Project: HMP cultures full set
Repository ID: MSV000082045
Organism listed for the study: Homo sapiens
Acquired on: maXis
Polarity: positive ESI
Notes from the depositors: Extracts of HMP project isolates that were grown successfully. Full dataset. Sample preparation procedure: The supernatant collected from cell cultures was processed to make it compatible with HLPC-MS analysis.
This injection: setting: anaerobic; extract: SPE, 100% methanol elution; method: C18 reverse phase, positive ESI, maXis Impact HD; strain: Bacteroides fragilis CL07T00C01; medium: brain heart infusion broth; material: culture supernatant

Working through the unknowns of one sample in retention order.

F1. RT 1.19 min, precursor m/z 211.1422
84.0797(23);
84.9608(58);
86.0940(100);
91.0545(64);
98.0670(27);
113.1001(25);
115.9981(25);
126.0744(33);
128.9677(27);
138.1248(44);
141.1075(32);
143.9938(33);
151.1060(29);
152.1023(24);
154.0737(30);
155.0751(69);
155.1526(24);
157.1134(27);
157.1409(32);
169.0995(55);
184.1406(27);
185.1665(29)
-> Small ions: 155.1526 C9H19N2+, 84.0797 C5H10N+. Often a marker: 84.0797 (lysine or pipecolate immonium); isomers are possible.

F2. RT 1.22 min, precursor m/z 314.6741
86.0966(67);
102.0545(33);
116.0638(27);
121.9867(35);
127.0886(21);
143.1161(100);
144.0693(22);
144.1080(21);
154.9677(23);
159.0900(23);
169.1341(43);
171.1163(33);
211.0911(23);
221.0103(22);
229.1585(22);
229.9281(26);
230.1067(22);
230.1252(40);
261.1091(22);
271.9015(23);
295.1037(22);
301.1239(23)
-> Small ions: 102.0545 C4H8NO2+, 86.0966 C5H12N+. Often a marker: 86.0966 (leucine or isoleucine immonium); isomers are possible.

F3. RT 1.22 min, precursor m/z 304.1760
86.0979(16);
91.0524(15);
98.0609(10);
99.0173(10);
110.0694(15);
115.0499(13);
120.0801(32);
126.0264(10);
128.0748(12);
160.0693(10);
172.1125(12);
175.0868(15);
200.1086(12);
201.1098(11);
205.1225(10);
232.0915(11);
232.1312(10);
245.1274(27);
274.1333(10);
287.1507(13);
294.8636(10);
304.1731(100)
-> Small ions: 98.0609 C5H8NO+.

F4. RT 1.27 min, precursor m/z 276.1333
81.0707(9) C6H9+;
84.0421(18);
86.0957(21) C5H12N+;
103.0516(12);
120.0794(100);
136.0748(18) C8H10NO+;
139.0493(10) C6H7N2O2+;
150.0353(9);
154.1121(12);
157.1019(11) C12H13+;
158.0822(10);
165.1506(12);
173.1094(9);
184.1516(9);
185.0964(8) C13H13O+ (CH5N3O2 lost);
185.1169(13);
186.0886(26);
218.9403(14);
231.1128(50) C13H15N2O2+ (CH3NO lost);
237.7893(9);
259.1087(93) C14H15N2O3+ (NH3 lost);
260.1069(14)
-> Ion formula probably C14H18N3O3+. Confidence 0.59.

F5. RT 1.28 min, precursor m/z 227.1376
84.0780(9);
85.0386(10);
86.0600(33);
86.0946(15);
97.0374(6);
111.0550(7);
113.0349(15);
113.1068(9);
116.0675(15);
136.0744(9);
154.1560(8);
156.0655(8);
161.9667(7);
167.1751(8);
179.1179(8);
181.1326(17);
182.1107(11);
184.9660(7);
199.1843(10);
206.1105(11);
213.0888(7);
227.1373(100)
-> Ion formula probably C11H19N2O3+. This scan alone may not settle the call.

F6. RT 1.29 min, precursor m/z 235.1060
103.0536(13) C8H7+;
118.0646(6) C8H8N+;
120.0792(100);
121.0798(8);
128.0424(8);
134.0946(5);
144.0504(7);
144.0764(9);
150.0604(7);
158.9986(7);
162.0877(15);
170.9624(9);
177.0159(8);
181.0626(8);
183.0865(8);
188.0840(8);
199.0369(6);
201.0565(11);
207.1116(38) C11H15N2O2+ (CO lost);
209.0908(7) C10H13N2O3+ (C2H2 lost);
219.1297(6);
235.1057(50) C12H15N2O3+ (precursor)
-> Tentatively CYCLO(-PHE-SER), O=C1NC(Cc2ccccc2)C(=O)NC1CO or a related isomer (C12H14N2O3, [M+H]+). This scan alone may not settle the call. Confidence 0.63.
Possible structures for C12H14N2O3 [M+H]+ (probability): CYCLO(-PHE-SER), O=C1NC(Cc2ccccc2)C(=O)NC1CO, p=0.63; not listed, p=0.37

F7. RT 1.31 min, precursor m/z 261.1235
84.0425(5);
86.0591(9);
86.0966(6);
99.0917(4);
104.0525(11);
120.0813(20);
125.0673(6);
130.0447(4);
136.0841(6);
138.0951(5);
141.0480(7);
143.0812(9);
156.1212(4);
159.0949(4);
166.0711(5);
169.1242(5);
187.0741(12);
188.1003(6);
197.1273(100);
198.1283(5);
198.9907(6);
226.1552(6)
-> C14H17N2O3+; most likely C14H16N2O3 as [M+H]+. No structure assigned.

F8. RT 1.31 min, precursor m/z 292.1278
84.0386(8);
84.0784(31);
91.0464(8);
110.0728(8);
115.0587(14);
118.0651(20) C8H8N+;
119.0472(9);
120.0707(14);
130.0626(29);
132.0790(12);
136.0743(64) C8H10NO+;
144.0785(27);
146.0552(41) C4H8N3O3+;
159.0908(18) C10H11N2+;
160.0921(8);
170.0513(8);
188.0687(100) C11H10NO2+;
205.0952(88) C11H13N2O2+ (C3H5NO2 lost);
247.1102(17);
249.1524(8);
259.1136(9);
274.1187(12) C14H16N3O3+ (H2O lost)
-> Tentatively NC(CO)C(=O)NC(Cc1c[nH]c2ccccc12)C(=O)O or a related isomer (C14H17N3O4, [M+H]+). Likely class: Carboxylic acids and derivatives. Confidence 0.69.
Possible structures for C14H17N3O4 [M+H]+ (probability): NC(CO)C(=O)NC(Cc1c[nH]c2ccccc12)C(=O)O, p=0.69; NC(COC(=O)C(N)Cc1c[nH]c2ccccc12)C(=O)O, p=0.04; not listed, p=0.27

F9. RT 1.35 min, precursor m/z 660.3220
86.0596(12) C4H8NO+;
86.0962(18) C5H12N+;
131.0804(6) C5H11N2O2+;
143.0797(24);
143.1225(10);
159.0779(15) C9H9N3+•;
171.0748(35);
172.0809(9);
225.0852(11) C10H13N2O4+;
227.1396(6) C11H19N2O3+;
254.1154(6);
284.1637(15) C18H22NO2+;
288.1224(9);
373.2069(100);
374.2108(9);
375.2136(8);
401.1637(6);
458.1962(6);
571.2708(35) C24H39N6O10+ (C3H7NO2 lost);
572.2746(13);
573.2634(7);
660.3185(57) C27H46N7O12+ (precursor)
-> Ion formula probably C27H46N7O12+. Confidence 0.52.

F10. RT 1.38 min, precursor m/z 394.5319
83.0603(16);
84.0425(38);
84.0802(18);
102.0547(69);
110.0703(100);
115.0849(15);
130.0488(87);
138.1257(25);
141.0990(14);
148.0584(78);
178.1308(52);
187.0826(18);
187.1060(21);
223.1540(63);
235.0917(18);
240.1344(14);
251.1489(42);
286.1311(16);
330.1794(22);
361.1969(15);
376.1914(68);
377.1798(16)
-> Small ions: 102.0547 C4H8NO2+, 84.0802 C5H10N+, 83.0603 C4H7N2+. Often a marker: 84.0802 (lysine or pipecolate immonium); isomers are possible.

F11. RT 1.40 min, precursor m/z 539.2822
86.0583(4);
127.0831(38);
130.0636(3) C9H8N+;
143.0768(3);
155.0793(33) C5H9N5O+•;
171.0786(7) C10H9N3+•;
211.1041(2) C5H15N4O5+;
215.1373(26) C10H19N2O3+;
240.1269(2);
268.1259(11);
272.1622(7);
283.1034(5) C11H15N4O5+;
289.1159(2);
325.1486(12) C14H21N4O5+;
326.1539(3);
339.1983(3);
373.1624(3);
385.2065(22) C17H29N4O6+;
422.1989(2) C19H28N5O6+;
482.2633(8) C22H36N5O7+ (C2H3NO lost);
521.2647(6);
539.2817(100) C24H39N6O8+ (precursor)
-> C24H39N6O8+; most likely C24H38N6O8 as [M+H]+. No structure assigned. Likely class: Polypeptides. Confidence 0.95.
Possible structures for C24H38N6O8 [M+H]+ (probability): CC(C)C(NC(=O)C1CCCN1C(=O)CNC(=O)C1CC(O)CN1C(=O)C1CCCN1C(=O)CN)C(=O)O (in silico), p=0.21; not listed, p=0.79

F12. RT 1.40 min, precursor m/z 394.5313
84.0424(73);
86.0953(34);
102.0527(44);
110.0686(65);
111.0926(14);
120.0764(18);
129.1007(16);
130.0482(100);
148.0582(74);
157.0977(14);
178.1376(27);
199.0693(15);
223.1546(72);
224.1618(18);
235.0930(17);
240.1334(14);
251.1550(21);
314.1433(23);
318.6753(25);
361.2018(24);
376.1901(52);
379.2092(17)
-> Small ions: 111.0926 C6H11N2+, 86.0953 C5H12N+. Often a marker: 86.0953 (leucine or isoleucine immonium); isomers are possible.

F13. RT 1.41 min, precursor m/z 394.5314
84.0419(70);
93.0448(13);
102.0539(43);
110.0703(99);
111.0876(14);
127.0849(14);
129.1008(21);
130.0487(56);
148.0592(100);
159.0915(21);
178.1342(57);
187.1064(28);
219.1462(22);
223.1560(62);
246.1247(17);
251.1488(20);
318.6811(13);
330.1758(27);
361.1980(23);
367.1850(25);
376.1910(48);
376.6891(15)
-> Small ions: 102.0539 C4H8NO2+.

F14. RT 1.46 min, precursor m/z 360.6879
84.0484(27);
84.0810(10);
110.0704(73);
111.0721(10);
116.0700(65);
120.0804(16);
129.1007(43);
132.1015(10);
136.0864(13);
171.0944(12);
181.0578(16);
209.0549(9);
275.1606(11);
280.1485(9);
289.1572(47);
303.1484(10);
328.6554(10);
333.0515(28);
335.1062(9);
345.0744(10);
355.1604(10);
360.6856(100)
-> Small ions: 116.0700 C5H10NO2+, 84.0810 C5H10N+.

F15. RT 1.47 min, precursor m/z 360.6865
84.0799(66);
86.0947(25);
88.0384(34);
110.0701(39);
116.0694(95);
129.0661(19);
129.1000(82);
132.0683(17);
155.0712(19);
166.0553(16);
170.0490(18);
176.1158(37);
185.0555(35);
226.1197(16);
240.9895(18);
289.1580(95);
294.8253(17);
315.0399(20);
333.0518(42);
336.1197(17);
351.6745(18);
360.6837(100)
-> Small ions: 116.0694 C5H10NO2+, 88.0384 C3H6NO2+, 84.0799 C5H10N+. Often a marker: 84.0799 (lysine or pipecolate immonium); isomers are possible.
